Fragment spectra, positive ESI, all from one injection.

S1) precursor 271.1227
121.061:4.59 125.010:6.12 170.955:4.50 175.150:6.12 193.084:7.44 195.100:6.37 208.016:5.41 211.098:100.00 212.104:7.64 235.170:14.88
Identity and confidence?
Candidate ion formulas, none certain: C14H15N4O2+ 0.18. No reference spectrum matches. tR 351 s.

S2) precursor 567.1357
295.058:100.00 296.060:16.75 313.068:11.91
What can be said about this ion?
Candidate ion formulas, none certain: C23H28NaO15+ 0.30; C18H32O18P+ 0.09. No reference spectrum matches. tR 358 s.

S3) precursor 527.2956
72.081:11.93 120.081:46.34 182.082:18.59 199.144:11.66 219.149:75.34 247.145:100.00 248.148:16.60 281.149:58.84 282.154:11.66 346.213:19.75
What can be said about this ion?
Low-mass fragments fit 120.081 C8H10N+, 72.081 C4H10N+. No confident formula. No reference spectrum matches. tR 360 s.

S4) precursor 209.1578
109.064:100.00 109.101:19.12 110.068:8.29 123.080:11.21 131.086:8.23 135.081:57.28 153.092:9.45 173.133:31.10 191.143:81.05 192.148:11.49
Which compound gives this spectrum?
No confident formula. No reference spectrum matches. tR 362 s.

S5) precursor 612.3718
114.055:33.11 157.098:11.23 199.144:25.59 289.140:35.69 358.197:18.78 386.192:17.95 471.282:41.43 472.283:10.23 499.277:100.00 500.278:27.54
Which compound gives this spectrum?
Low-mass fragments fit 114.055 C5H8NO2+. No confident formula. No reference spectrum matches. tR 368 s.

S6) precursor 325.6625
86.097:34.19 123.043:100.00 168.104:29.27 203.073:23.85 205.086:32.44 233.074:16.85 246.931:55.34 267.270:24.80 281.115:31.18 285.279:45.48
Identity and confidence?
Low-mass fragments fit 86.097 C5H12N+. No confident formula. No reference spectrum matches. tR 369 s.

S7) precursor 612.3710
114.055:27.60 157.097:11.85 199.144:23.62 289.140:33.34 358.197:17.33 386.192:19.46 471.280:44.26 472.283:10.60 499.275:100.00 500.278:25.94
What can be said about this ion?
Low-mass fragments fit 114.055 C5H8NO2+. No confident formula. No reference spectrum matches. tR 370 s.

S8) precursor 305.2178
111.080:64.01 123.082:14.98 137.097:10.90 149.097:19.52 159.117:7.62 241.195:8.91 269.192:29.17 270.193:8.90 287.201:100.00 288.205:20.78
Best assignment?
No confident formula. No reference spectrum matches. tR 410 s.

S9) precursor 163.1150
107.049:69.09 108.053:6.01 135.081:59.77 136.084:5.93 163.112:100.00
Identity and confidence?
Ion C11H15O+, likely [M+H]+ of C11H14O; structure open. tR 419 s.
Annotated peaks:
m/z 107.049 C7H7O+
m/z 135.081 C9H11O+
m/z 163.112 C11H15O+ precursor

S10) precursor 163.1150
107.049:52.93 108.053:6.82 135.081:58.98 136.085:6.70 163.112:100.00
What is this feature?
Ion C11H15O+, likely [M+H]+ of C11H14O; structure open. tR 420 s.
Annotated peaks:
m/z 107.049 C7H7O+
m/z 135.081 C9H11O+
m/z 163.112 C11H15O+ precursor

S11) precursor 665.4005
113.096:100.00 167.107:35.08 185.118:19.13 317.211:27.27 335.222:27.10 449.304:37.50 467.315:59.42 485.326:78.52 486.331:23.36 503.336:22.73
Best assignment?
No confident formula. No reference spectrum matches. tR 428 s.

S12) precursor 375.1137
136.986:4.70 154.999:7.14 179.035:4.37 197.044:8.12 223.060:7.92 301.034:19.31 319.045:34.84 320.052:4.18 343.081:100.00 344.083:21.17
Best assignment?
Tentatively penifupyrone, COC(=O)c1cc(OC)cc(OC)c1C(=O)c1coc2c1OC(C)CC2=O (C19H18O8, [M+H]+). tR 432 s.
Ranked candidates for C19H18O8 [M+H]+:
penifupyrone, COC(=O)c1cc(OC)cc(OC)c1C(=O)c1coc2c1OC(C)CC2=O, p=56%
Pinophilone B, COC(=O)c1cc(OC)cc(OC)c1C(=O)c1coc2c(c1=O)OC(C)C2, p=8%
CC=Cc1cc(O)c(C(=O)c2c(OC)cc(OC)cc2C(=O)OC)c(=O)o1, p=5%
none of these, p=31%
Annotated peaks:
m/z 179.035 C9H7O4+
m/z 197.044 C9H9O5+
m/z 223.060 C11H11O5+
m/z 301.034 C15H9O7+
m/z 319.045 C15H11O8+
m/z 343.081 C18H15O7+

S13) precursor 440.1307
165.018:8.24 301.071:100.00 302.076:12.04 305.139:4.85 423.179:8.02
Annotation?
Candidate ion formulas, none certain: C22H22N3O5S+ 0.19. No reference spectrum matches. tR 453 s.

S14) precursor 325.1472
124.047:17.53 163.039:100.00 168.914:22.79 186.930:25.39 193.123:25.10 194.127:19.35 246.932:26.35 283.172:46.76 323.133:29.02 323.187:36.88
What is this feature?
No confident formula. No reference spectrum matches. tR 462 s.

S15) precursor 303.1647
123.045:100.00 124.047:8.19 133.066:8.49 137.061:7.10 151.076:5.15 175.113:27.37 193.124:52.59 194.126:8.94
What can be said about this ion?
Candidate ion formulas, none certain: C15H27O4S+ 0.37. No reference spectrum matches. tR 463 s.

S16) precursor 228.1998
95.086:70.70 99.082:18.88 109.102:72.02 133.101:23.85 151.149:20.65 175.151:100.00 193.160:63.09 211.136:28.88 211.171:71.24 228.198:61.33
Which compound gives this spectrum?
No confident formula. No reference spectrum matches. tR 468 s.

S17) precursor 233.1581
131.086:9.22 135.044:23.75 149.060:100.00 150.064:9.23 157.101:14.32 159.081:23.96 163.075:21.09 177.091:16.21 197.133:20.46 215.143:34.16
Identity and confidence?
No confident formula. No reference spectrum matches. tR 472 s.

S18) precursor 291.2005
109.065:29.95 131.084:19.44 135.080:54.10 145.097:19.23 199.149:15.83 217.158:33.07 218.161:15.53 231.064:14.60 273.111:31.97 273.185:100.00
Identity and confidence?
No confident formula. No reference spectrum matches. tR 486 s.

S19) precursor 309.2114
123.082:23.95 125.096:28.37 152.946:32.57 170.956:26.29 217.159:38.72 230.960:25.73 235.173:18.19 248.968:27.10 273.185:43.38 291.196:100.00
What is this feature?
No confident formula. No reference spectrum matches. tR 487 s.

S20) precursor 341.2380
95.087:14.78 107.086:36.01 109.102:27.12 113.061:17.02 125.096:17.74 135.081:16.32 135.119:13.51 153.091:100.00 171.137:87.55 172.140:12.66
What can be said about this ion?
Low-mass fragments fit 113.061 C6H9O2+, 109.102 C8H13+, 107.086 C8H11+. No confident formula. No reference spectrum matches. tR 491 s.

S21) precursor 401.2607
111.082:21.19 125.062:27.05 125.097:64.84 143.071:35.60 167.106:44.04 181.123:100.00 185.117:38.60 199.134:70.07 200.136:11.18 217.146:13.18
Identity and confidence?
Low-mass fragments fit 111.082 C7H11O+. No confident formula. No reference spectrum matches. tR 503 s.

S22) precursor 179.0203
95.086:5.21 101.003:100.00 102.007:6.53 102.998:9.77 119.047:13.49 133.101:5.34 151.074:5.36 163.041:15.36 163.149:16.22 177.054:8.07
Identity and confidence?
No confident formula. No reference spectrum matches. tR 505 s.

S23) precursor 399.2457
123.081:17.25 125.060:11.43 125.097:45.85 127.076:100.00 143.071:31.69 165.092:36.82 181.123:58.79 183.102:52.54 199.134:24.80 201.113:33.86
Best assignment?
No confident formula. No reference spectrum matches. tR 506 s.

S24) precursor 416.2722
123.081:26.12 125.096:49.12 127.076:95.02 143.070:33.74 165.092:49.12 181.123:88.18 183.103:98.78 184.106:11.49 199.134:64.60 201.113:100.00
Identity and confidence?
No confident formula. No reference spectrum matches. tR 506 s.

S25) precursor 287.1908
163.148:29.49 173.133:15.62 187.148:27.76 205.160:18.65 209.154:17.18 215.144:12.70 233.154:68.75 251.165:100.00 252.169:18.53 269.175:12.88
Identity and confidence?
No confident formula. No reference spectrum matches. tR 507 s.

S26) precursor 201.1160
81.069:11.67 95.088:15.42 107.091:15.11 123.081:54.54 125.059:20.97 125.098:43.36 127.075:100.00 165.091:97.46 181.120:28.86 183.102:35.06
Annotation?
No confident formula. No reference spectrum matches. tR 508 s.

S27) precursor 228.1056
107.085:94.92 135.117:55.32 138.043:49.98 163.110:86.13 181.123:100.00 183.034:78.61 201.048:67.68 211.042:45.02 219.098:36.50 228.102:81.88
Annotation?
Low-mass fragments fit 135.117 C10H15+. No confident formula. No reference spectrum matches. tR 509 s.

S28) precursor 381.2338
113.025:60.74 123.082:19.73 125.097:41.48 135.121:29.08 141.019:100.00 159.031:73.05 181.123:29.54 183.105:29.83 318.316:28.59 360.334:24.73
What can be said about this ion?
No confident formula. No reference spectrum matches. tR 510 s.

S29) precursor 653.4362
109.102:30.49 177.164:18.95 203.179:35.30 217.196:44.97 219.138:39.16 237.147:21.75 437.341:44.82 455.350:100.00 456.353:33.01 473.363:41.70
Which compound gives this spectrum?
Low-mass fragments fit 109.102 C8H13+. No confident formula. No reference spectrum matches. tR 518 s.

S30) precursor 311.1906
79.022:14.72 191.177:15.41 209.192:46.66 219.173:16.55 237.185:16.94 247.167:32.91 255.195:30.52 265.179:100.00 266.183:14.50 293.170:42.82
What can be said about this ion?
No confident formula. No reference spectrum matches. tR 523 s.

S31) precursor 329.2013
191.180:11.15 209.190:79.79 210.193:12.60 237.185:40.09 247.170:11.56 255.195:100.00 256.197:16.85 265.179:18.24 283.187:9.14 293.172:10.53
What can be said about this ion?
No confident formula. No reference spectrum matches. tR 524 s.

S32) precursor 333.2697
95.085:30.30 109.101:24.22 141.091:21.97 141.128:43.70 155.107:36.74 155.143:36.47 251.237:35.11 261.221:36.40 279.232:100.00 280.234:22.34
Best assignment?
Low-mass fragments fit 109.101 C8H13+, 95.085 C7H11+. No confident formula. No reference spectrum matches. tR 528 s.

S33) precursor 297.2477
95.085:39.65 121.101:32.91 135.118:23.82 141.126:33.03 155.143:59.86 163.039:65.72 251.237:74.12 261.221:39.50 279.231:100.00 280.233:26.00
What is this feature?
Low-mass fragments fit 95.085 C7H11+. No confident formula. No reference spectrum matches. tR 529 s.

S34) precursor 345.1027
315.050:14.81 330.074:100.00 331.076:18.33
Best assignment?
Best ion formula, uncertain: C18H17O7+. tR 531 s.
Ranked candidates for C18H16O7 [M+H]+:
Cirsilineol, COc1cc(-c2cc(=O)c3c(O)c(OC)c(OC)cc3o2)ccc1O, p=12%
Eupatorin, COc1ccc(-c2cc(=O)c3c(O)c(OC)c(OC)cc3o2)cc1O, p=7%
Ayanin, COc1cc(O)c2c(=O)c(OC)c(-c3ccc(OC)c(O)c3)oc2c1, p=6%
Eupatilin, COc1ccc(-c2cc(=O)c3c(O)c(OC)c(O)cc3o2)cc1OC, p=4%
Pachypodol, COc1cc(O)c2c(=O)c(OC)c(-c3ccc(O)c(OC)c3)oc2c1, p=4%
none of these, p=67%
Annotated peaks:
m/z 315.050 C16H11O7+

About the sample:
Instrument: Maxis II HD Bruker q-TOF
Preparation in this study: Natural product library plate 15 injected at 5 or 10 uL; Bruker Maxis II HD q-TOF, data-dependent MS/MS with varied filtering windows.
Sample metadata: material: NIH natural products library plate 15; method: filtering window 4 Da
Project: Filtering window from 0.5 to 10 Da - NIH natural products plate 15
Keywords: Spectral libraries, Filtering windows, NIH
